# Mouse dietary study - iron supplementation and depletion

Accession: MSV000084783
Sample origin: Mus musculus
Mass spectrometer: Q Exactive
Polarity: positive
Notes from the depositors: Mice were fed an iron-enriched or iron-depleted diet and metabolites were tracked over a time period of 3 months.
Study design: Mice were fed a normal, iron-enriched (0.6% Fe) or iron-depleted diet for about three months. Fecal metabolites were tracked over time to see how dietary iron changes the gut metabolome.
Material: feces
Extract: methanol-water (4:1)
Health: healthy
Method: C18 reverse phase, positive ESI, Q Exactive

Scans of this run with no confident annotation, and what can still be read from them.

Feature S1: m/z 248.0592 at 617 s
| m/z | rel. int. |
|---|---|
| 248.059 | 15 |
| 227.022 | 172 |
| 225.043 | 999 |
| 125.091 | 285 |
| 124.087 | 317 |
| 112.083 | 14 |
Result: Likely siloxane background ion.

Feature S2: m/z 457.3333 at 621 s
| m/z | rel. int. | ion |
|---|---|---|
| 439.278 | 244 |  |
| 365.304 | 51 |  |
| 252.876 | 109 |  |
| 217.124 | 41 |  |
| 205.123 | 248 | C13H17O2+ |
| 203.107 | 192 | C13H15O2+ |
| 191.108 | 73 |  |
| 184.889 | 136 |  |
| 177.092 | 69 | C11H13O2+ |
| 175.113 | 44 | C12H15O+ |
| 165.091 | 999 | C10H13O2+ |
| 149.133 | 38 |  |
| 149.097 | 84 | C10H13O+ |
| 135.117 | 40 | C10H15+ |
| 123.117 | 63 | C9H15+ |
| 121.102 | 52 | C9H13+ |
| 115.037 | 682 |  |
| 109.102 | 59 | C8H13+ |
| 107.086 | 47 | C8H11+ |
| 95.086 | 111 | C7H11+ |
| 93.071 | 47 | C7H9+ |
| 81.071 | 100 | C6H9+ |
Result: C29H45O4+; most likely C29H44O4 as [M+H]+. No structure assigned. Class: Prenol lipids.
Chance of each structure for C29H44O4 [M+H]+: 0.15 CC(=CCCC(C)=CCCC1(C)CCc2c(C)c(O)c(C)c(C)c2O1)CCC=C(CO)CO; 0.05 CC(=CCCC1(C)CCc2c(C)c(O)c(C)c(C)c2O1)CCC=C(C)CCCC(C)C(=O)O (in silico); 0.80 something else

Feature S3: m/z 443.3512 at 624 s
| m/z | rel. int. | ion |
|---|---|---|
| 443.354 | 173 | precursor |
| 425.332 | 114 |  |
| 179.071 | 460 | C10H11O3+ |
| 165.091 | 999 | C10H13O2+ |
| 161.133 | 120 | C12H17+ |
| 151.076 | 185 | C9H11O2+ |
| 149.133 | 111 | C11H17+ |
| 149.096 | 616 | C10H13O+ |
| 139.076 | 470 | C8H11O2+ |
| 137.133 | 114 | C10H17+ |
| 135.117 | 173 | C10H15+ |
| 123.117 | 228 | C9H15+ |
| 121.102 | 183 | C9H13+ |
| 119.086 | 100 | C9H11+ |
| 111.118 | 146 | C8H15+ |
| 109.102 | 390 | C8H13+ |
| 107.086 | 138 | C8H11+ |
| 97.102 | 233 | C7H13+ |
| 95.086 | 522 | C7H11+ |
| 93.070 | 129 | C7H9+ |
| 83.086 | 314 | C6H11+ |
| 81.071 | 424 | C6H9+ |
Result: The ion is C29H47O3+. Class: Prenol lipids. This scan alone may not settle the call.

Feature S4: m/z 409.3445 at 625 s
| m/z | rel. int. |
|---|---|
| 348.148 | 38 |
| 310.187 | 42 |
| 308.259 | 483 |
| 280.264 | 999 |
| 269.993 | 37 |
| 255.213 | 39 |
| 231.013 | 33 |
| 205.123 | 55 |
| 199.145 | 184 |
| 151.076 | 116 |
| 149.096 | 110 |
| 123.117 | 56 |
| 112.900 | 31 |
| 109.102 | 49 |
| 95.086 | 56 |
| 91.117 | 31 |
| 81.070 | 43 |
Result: Tentative formulas, best first: C24H45N2O3+, score 0.36. By mass alone: 123.117 C9H15+, 95.086 C7H11+.

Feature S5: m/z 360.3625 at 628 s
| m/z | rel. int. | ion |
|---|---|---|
| 360.363 | 999 | precursor |
| 268.300 | 252 | C18H38N+ loss of C7H8 |
| 91.055 | 369 | C7H7+ |
Result: Cetalkonium, CCCCCCCCCCCCCCCC[N+](C)(C)Cc1ccccc1 or a close isomer (C25H46N, [M]+). Class: Benzene and substituted derivatives.
Chance of each structure for C25H46N [M]+: 0.97 Cetalkonium, CCCCCCCCCCCCCCCC[N+](C)(C)Cc1ccccc1; 0.03 something else

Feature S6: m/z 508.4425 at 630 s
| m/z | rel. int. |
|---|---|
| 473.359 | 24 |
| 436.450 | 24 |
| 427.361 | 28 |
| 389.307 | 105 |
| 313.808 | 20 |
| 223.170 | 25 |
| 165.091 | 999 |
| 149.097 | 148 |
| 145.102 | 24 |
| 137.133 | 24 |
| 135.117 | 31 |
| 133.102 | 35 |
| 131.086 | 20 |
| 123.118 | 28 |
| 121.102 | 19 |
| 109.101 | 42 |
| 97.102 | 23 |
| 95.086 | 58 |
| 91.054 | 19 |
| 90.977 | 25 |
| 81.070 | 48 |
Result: By mass alone: 149.097 C10H13O+, 95.086 C7H11+.

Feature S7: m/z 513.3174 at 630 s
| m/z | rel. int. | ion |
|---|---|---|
| 477.296 | 69 |  |
| 341.305 | 811 | C21H41O3+ loss of C3H9O6P |
| 237.113 | 102 | C13H17O4+ |
| 235.098 | 48 | C13H15O4+ |
| 231.101 | 57 | C14H15O3+ |
| 197.081 | 999 | C10H13O4+ |
| 155.010 | 75 | C3H8O5P+ |
| 151.076 | 76 | C9H11O2+ |
| 149.133 | 65 | C11H17+ |
| 147.117 | 56 | C11H15+ |
| 135.117 | 83 | C10H15+ |
| 133.101 | 68 | C10H13+ |
| 123.117 | 67 | C9H15+ |
| 121.102 | 56 | C9H13+ |
| 109.102 | 124 | C8H13+ |
| 107.086 | 94 | C8H11+ |
| 98.985 | 50 | H4O4P+ |
| 97.102 | 42 | C7H13+ |
| 95.086 | 161 | C7H11+ |
| 93.070 | 70 | C7H9+ |
| 85.102 | 62 | C6H13+ |
| 81.071 | 118 | C6H9+ |
Result: A weak lead: LPG 18:0, C24H49O9P, [M+H]+.

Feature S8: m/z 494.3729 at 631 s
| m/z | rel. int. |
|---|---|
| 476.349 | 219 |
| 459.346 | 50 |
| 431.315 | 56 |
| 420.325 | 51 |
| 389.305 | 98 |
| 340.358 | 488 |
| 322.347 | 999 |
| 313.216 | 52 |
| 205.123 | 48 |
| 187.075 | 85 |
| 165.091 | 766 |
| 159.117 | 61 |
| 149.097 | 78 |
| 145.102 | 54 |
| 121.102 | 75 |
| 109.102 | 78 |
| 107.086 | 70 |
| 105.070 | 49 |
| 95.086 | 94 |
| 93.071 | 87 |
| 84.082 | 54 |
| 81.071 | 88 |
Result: By mass alone: 159.117 C12H15+, 149.097 C10H13O+, 145.102 C11H13+, 121.102 C9H13+, 109.102 C8H13+, 107.086 C8H11+, 95.086 C7H11+, 93.071 C7H9+, 84.082 C5H10N+, 81.071 C6H9+.

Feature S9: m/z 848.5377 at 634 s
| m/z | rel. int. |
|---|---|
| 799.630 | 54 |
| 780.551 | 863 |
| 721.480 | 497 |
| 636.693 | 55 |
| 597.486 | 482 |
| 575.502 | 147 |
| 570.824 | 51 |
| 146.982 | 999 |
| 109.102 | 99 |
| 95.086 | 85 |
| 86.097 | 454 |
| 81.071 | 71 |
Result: By mass alone: 109.102 C8H13+, 95.086 C7H11+, 86.097 C5H12N+, 81.071 C6H9+.

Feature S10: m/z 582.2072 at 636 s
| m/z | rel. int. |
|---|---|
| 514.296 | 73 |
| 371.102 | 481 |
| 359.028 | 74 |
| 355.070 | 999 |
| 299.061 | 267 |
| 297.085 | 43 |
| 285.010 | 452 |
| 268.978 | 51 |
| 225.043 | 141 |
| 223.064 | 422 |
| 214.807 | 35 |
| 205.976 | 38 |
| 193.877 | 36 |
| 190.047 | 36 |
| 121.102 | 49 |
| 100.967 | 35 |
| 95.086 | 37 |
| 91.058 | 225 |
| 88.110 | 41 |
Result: Likely siloxane background ion.

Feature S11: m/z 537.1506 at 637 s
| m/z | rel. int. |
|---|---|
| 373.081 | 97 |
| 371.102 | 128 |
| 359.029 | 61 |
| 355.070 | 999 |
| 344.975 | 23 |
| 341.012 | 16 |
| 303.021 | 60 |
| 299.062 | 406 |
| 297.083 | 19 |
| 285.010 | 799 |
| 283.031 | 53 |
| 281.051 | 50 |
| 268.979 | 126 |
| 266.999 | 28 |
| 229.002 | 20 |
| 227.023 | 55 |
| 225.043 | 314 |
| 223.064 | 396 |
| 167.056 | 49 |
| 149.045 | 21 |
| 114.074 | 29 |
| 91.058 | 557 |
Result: Likely siloxane background ion.

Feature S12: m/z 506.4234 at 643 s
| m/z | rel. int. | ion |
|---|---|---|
| 488.379 | 84 |  |
| 443.353 | 441 | C29H47O3+ loss of C2H9NO |
| 425.341 | 54 | C29H45O2+ loss of C2H11NO2 |
| 342.246 | 38 |  |
| 341.243 | 37 |  |
| 291.268 | 34 |  |
| 205.123 | 230 | C13H17O2+ |
| 191.108 | 49 | C12H15O2+ |
| 189.127 | 34 |  |
| 179.071 | 77 | C10H11O3+ |
| 177.091 | 46 | C11H13O2+ |
| 167.070 | 38 |  |
| 165.091 | 999 | C10H13O2+ |
| 163.111 | 37 |  |
| 149.096 | 93 | C10H13O+ |
| 135.117 | 33 |  |
| 131.086 | 33 |  |
| 123.117 | 72 | C9H15+ |
| 109.102 | 44 | C8H13+ |
| 95.086 | 92 | C7H11+ |
| 93.071 | 41 | C7H9+ |
| 81.071 | 97 | C6H9+ |
Result: Best ion formula, uncertain: C31H56NO4+.
Chance of each structure for C31H52O4 [M+NH4]+: 0.16 CCOC(=O)C(C)CCCC(C)CCCC(C)CCCC1(C)CCc2c(C)c(O)c(C)c(C)c2O1 (in silico); 0.84 something else

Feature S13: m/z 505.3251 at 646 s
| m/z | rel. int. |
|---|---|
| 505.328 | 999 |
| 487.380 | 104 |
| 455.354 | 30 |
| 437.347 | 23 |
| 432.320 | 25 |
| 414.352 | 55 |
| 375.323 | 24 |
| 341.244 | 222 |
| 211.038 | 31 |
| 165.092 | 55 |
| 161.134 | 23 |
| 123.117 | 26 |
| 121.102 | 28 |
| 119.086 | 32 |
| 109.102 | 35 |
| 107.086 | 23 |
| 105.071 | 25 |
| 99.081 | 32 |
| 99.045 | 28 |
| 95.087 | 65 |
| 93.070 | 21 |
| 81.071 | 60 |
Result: By mass alone: 165.092 C10H13O2+, 161.134 C12H17+, 123.117 C9H15+, 121.102 C9H13+, 119.086 C9H11+, 109.102 C8H13+, 107.086 C8H11+, 105.071 C8H9+, 99.081 C6H11O+, 99.045 C5H7O2+, 95.087 C7H11+, 93.070 C7H9+.

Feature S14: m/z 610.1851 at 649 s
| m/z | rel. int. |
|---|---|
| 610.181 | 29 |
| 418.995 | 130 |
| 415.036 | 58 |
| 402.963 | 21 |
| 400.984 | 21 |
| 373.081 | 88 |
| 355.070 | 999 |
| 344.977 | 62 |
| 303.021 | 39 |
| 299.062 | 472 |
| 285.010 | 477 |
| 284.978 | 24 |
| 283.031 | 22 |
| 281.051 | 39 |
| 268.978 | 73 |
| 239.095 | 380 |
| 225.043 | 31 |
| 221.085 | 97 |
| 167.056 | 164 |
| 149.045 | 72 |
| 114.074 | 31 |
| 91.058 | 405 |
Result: Likely siloxane background ion.

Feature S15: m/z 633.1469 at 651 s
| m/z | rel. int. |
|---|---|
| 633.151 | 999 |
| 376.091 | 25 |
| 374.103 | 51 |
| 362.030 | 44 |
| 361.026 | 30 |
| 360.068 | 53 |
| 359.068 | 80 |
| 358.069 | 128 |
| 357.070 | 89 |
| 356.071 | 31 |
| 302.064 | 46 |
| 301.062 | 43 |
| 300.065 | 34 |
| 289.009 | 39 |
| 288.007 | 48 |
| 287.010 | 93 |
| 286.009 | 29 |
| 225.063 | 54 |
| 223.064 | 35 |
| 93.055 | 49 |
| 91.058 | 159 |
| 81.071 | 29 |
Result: By mass alone: 93.055 C3H9O3+, 81.071 C6H9+.
